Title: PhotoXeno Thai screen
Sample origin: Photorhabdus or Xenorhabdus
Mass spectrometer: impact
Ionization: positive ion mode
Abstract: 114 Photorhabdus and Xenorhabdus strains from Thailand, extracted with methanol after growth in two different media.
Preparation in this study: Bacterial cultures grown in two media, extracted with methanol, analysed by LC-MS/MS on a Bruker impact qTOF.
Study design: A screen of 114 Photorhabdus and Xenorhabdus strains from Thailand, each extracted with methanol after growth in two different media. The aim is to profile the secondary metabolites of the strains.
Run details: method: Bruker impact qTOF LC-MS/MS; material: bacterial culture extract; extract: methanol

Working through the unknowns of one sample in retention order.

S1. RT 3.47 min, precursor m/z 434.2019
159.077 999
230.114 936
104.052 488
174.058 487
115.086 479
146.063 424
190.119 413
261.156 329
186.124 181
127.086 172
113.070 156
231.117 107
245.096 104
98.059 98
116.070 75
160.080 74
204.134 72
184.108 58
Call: Likely formula C17H31N5O6S ([M+H]+, ion C17H32N5O6S+). Estimated probability 0.81.
Candidates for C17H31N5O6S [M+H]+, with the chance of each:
  CNC(=O)NCCCC(NC(=O)C(C)NC(=O)C(CCSC)NC(C)=O)C(=O)O (in silico) (0.11)
  something else (0.89)
Fragment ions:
  98.059 C5H8NO+
  104.052 C4H10NS+
  113.070 C5H9N2O+
  115.086 C5H11N2O+
  116.070 C5H10NO2+
  127.086 C6H11N2O+
  146.063 C6H12NOS+
  159.077 C6H11N2O3+
  174.058 C7H12NO2S+
  204.134 C8H18N3O3+

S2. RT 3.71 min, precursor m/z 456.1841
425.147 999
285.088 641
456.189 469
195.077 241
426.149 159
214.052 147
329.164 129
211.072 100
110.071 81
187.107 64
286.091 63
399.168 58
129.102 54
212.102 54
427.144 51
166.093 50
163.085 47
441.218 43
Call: Best ion formula, uncertain: C17H31N5NaO6S+. This ion alone may not settle the call. Estimated probability 0.69.
Fragment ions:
  110.071 C5H8N3+
  129.102 C6H13N2O+
  425.147 C16H26N4NaO6S+
  456.189 C17H31N5NaO6S+ (precursor)

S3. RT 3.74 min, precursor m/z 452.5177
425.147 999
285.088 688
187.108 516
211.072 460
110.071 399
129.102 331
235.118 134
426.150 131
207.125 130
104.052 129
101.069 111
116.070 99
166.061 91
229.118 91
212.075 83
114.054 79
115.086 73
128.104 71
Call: Low-mass fragments fit 116.070 C5H10NO2+, 115.086 C5H11N2O+, 101.069 C4H9N2O+. No confident formula. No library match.

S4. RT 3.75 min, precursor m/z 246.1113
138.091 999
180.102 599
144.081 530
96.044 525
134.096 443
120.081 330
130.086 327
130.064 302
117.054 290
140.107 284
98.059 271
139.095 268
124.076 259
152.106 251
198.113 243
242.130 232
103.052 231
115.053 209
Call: Best ion formula, uncertain: C14H16NO3+. Estimated probability 0.57.
Fragment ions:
  96.044 C5H6NO+
  98.059 C5H8NO+
  103.052 C8H7+
  115.053 C9H7+
  117.054 C5H9O3+
  120.081 C8H10N+
  130.064 C9H8N+
  130.086 C6H12NO2+
  138.091 C8H12NO+
  180.102 C10H14NO2+

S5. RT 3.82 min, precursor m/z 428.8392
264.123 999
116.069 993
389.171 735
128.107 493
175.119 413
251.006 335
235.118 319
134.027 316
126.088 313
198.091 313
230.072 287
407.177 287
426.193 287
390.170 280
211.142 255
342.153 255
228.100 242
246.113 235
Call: Low-mass fragments fit 116.069 C5H10NO2+. No confident formula. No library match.

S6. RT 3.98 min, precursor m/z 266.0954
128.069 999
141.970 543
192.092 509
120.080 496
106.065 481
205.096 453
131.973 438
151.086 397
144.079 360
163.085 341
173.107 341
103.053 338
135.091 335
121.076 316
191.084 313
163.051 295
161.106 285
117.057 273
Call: Candidate ion formulas, none certain: C12H16N3O2S+ (95% of fragment height). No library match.

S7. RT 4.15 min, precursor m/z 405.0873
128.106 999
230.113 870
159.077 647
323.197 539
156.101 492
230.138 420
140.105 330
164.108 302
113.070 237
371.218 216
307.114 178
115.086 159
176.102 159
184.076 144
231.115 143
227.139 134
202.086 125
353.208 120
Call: Tentatively CSSCCNC(=O)CCNC(=O)C(O)C(C)(C)COP(=O)(O)O (C12H25N2O7PS2, [M+H]+). A better scan would help confirm this. Estimated probability 0.61.
Candidates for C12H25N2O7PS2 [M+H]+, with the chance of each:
  CSSCCNC(=O)CCNC(=O)C(O)C(C)(C)COP(=O)(O)O (0.61)
  something else (0.39)
Fragment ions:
  113.070 C5H9N2O+
  115.086 C5H11N2O+
  128.106 C7H14NO+
  140.105 C8H14NO+
  156.101 C8H14NO2+
  159.077 C6H11N2O3+
  202.086 C12H12NO2+
  230.138 C11H20NO4+
  307.114 C12H23N2O3S2+

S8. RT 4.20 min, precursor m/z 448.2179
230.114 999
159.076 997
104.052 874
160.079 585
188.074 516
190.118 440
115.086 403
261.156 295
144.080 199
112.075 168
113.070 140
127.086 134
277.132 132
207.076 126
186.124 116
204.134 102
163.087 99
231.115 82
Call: Low-mass fragments fit 115.086 C5H11N2O+. No confident formula. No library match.

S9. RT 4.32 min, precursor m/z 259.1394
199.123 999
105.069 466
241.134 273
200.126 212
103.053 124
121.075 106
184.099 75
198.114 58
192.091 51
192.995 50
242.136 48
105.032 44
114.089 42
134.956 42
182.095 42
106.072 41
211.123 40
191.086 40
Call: Candidate ion formulas, none certain: C15H19N2O2+ (79% of fragment height). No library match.

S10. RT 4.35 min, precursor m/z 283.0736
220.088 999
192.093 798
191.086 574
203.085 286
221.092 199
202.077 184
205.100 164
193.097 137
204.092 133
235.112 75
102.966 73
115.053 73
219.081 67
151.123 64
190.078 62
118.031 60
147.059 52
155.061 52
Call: Likely calcium adduct ion: CaC14H15N2O2+. Estimated probability 0.64.

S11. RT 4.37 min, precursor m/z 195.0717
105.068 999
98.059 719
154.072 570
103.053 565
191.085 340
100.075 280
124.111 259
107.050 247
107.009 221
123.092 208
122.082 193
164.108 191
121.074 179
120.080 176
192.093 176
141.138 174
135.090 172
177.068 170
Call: No confident formula. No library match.

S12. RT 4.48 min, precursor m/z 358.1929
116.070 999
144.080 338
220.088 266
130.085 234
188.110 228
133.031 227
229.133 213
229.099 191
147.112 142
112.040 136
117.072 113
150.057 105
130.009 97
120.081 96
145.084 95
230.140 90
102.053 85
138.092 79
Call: Low-mass fragments fit 116.070 C5H10NO2+, 112.040 C5H6NO2+, 102.053 C4H8NO2+. No confident formula. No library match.

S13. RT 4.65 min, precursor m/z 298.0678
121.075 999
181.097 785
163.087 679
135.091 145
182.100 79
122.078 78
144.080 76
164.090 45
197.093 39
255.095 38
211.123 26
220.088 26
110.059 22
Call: No confident formula. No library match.

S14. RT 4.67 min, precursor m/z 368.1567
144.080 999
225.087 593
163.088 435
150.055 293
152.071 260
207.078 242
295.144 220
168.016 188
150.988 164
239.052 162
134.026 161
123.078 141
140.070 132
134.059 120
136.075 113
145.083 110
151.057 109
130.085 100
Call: Best ion formula, uncertain: C18H23N3NaO4+. This ion alone may not settle the call. Estimated probability 0.71.
Fragment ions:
  130.085 C6H12NO2+
  134.059 C8H8NO+
  136.075 C8H10NO+
  140.070 C7H10NO2+
  150.055 C8H8NO2+
  152.071 C8H10NO2+
  295.144 C18H19N2O2+

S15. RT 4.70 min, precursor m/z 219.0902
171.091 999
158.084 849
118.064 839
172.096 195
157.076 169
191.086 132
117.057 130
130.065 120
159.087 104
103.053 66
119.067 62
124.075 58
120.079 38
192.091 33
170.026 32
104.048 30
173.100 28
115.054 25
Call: Best ion formula, uncertain: C15H11N2+.
